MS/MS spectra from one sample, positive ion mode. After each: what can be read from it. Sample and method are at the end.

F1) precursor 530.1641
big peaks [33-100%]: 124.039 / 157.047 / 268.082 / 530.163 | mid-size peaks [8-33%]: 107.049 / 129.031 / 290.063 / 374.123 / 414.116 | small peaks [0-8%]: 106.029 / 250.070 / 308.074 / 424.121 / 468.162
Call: Tentative composition C24H29NNaO11+. It comes off at 2.4 min.
Annotated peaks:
  m/z 530.163 precursor
  m/z 424.121 C17H23NNaO10+
  m/z 414.116 C19H21NNaO8+
  m/z 290.063 C12H13NNaO6+
  m/z 268.082 C12H14NO6+
  m/z 250.070 C12H12NO5+
  m/z 157.047 C5H10NaO4+
  m/z 129.031 C7H6NaO+
  m/z 124.039 C6H6NO2+
  m/z 107.049 C7H7O+

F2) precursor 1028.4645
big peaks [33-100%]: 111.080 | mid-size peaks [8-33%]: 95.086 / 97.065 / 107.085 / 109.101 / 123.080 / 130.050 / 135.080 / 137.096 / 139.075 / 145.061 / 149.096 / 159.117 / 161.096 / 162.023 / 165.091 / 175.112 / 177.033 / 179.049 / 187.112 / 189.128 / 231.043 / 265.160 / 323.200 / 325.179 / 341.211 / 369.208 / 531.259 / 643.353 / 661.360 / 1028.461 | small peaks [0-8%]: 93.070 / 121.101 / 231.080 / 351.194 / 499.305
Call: Tentative composition C48H74N3O19S+. A better scan would help confirm this. It comes off at 2.7 min.
Annotated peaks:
  m/z 1028.461 precursor
  m/z 265.160 C19H21O+
  m/z 189.128 C13H17O+
  m/z 187.112 C13H15O+
  m/z 175.112 C12H15O+
  m/z 165.091 C10H13O2+
  m/z 162.023 C5H8NO3S+
  m/z 161.096 C11H13O+
  m/z 159.117 C12H15+
  m/z 149.096 C10H13O+
  m/z 145.061 C5H9N2O3+
  m/z 139.075 C8H11O2+
  m/z 137.096 C9H13O+
  m/z 135.080 C9H11O+
  m/z 130.050 C5H8NO3+
  m/z 123.080 C8H11O+
  m/z 111.080 C7H11O+
  m/z 109.101 C8H13+
  m/z 107.085 C8H11+
  m/z 97.065 C6H9O+
  m/z 95.086 C7H11+
  m/z 93.070 C7H9+

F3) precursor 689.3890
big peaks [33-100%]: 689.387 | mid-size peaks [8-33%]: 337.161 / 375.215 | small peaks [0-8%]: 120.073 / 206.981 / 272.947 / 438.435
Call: Ion C36H58NaO11+, likely [M+Na]+ of C36H58O11; structure open. It comes off at 2.6 min.
Annotated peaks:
  m/z 689.387 precursor
  m/z 337.161 C16H26NaO6+

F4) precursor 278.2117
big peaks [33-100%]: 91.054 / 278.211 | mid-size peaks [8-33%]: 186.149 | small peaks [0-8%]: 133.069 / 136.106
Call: Ion C17H28NO2+, likely [M]+ of C17H28NO2; structure open. It comes off at 2.6 min.
Annotated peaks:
  m/z 278.211 precursor
  m/z 186.149 C10H20NO2+ loss of C7H8
  m/z 91.054 C7H7+
Possible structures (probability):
  C[N+](C)(CCCCCCCC(=O)O)Cc1ccccc1 as [M]+ (in silico) (14%)
  10-(benzylamino)decanoic acid, O=C(O)CCCCCCCCCNCc1ccccc1 as [M+H]+ (5%)
  1-(3,5-dimethylpiperidin-1-yl)-3-phenylmethoxypropan-2-ol, CC1CC(C)CN(CC(O)COCc2ccccc2)C1 as [M+H]+ (3%)
  not listed (78%)

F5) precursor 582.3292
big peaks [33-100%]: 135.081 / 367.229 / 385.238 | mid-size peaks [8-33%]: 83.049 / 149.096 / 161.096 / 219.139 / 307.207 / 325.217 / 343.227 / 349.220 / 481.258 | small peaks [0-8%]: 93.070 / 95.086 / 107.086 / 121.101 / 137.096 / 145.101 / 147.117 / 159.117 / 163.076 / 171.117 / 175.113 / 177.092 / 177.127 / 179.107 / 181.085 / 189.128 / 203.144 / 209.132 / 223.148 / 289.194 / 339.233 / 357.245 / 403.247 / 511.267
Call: Tentatively CC(=O)C1C(O)CC2(C)C3CC=C4C(CC(OC5OC(CO)C(O)C(O)C5O)C(=O)C4(C)C)C3(C)C(=O)CC12C or a related isomer (C30H44O10, [M+NH4]+). Likely class: Steroids and steroid derivatives. It comes off at 2.6 min.
Annotated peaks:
  m/z 511.267 C30H39O7+ loss of H9NO3
  m/z 481.258 C29H37O6+
  m/z 403.247 C24H35O5+
  m/z 385.238 C24H33O4+
  m/z 343.227 C22H31O3+
  m/z 339.233 C23H31O2+
  m/z 325.217 C22H29O2+
  m/z 307.207 C22H27O+
  m/z 223.148 C17H19+
  m/z 219.139 C14H19O2+
  m/z 189.128 C13H17O+
  m/z 181.085 C10H13O3+
  m/z 179.107 C11H15O2+
  m/z 175.113 C12H15O+
  m/z 163.076 C10H11O2+
  m/z 161.096 C11H13O+
  m/z 159.117 C12H15+
  m/z 149.096 C10H13O+
  m/z 147.117 C11H15+
  m/z 145.101 C11H13+
  m/z 137.096 C9H13O+
  m/z 135.081 C9H11O+
  m/z 107.086 C8H11+
  m/z 83.049 C5H7O+
Possible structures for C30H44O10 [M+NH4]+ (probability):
  CC(=O)C1C(O)CC2(C)C3CC=C4C(CC(OC5OC(CO)C(O)C(O)C5O)C(=O)C4(C)C)C3(C)C(=O)CC12C (39%)
  not listed (61%)

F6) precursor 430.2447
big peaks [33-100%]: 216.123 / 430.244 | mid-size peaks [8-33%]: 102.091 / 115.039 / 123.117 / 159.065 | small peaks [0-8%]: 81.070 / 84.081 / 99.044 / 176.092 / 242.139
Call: [M+H]+ of C21H35NO8, probably COC(=O)CCC(=O)OCCN1C(C)(C)CC(OC(=O)CCC(=O)OC)CC1(C)C. Likely class: Carboxylic acids and derivatives. It comes off at 2.6 min.
Annotated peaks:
  m/z 430.244 precursor
  m/z 216.123 C10H18NO4+
  m/z 176.092 C7H14NO4+
  m/z 159.065 C7H11O4+
  m/z 123.117 C9H15+
  m/z 115.039 C5H7O3+
  m/z 102.091 C5H12NO+
  m/z 99.044 C5H7O2+
  m/z 84.081 C5H10N+ tetrahydropyridinium (piperidine type)
  m/z 81.070 C6H9+
Possible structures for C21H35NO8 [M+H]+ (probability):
  COC(=O)CCC(=O)OCCN1C(C)(C)CC(OC(=O)CCC(=O)OC)CC1(C)C (78%)
  not listed (22%)

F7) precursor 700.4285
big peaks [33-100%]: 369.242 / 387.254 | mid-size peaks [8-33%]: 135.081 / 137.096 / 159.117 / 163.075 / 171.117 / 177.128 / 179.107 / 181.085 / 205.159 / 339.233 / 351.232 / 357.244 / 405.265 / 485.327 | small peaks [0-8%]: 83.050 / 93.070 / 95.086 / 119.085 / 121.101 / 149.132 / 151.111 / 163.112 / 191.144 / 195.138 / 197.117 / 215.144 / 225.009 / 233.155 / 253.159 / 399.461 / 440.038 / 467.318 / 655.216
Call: Ranked ion formulas (unconfirmed): C36H62NO12+ (92% of fragment height). Top candidate: [M+NH4]+ of C36H58O12. If C36H62NO12+: peaks explained: 405.265 C24H37O5+, 387.254 C24H35O4+, 369.242 C24H33O3+, 357.244 C23H33O3+, 351.232 C24H31O2+, 339.233 C23H31O2+, 253.159 C18H21O+, 233.155 C15H21O2+, 215.144 C15H19O+, 205.159 C14H21O+, 197.117 C11H17O3+, 195.138 C12H19O2+, 191.144 C13H19O+, 181.085 C10H13O3+, 179.107 C11H15O2+, 177.128 C12H17O+, 171.117 C13H15+, 163.112 C11H15O+, 163.075 C10H11O2+, 159.117 C12H15+, 151.111 C10H15O+, 149.132 C11H17+, 137.096 C9H13O+, 135.081 C9H11O+, 119.085 C9H11+, 95.086 C7H11+, 93.070 C7H9+, 83.050 C5H7O+. It comes off at 2.6 min.

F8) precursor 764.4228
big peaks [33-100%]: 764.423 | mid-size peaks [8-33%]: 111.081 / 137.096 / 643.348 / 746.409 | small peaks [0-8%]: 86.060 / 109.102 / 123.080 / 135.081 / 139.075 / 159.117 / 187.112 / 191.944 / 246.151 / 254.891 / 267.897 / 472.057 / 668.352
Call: Precursor loses H2O to 746.409. Low-mass fragments fit 159.117 C12H15+, 137.096 C9H13O+, 135.081 C9H11O+, 123.080 C8H11O+, 111.081 C7H11O+, 109.102 C8H13+, 86.060 C4H8NO+. It comes off at 2.4 min.

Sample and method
Organism or sample type: Cucumis melo
MS platform: Q Exactive
Preparation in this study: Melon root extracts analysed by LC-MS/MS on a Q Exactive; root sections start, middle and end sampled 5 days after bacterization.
Time: 5 days
Treatment: Pseudomonas 1606 plus Bacillus FZB42
Material: root, start section
Project: bacterized roots
